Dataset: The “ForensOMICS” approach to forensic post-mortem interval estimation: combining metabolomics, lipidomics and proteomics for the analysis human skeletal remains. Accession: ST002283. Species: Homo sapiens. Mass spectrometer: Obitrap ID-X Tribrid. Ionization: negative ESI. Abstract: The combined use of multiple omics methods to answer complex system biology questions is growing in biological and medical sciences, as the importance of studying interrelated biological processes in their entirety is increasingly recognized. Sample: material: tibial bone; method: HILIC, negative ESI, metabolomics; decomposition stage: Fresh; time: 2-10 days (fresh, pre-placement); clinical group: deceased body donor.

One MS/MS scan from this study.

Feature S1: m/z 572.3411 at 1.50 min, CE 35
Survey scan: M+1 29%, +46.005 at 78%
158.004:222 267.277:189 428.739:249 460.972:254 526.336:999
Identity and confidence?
Neutral losses: CH2O2 to 526.336. Formula candidates: C33H50NO5S-, score 0.09.
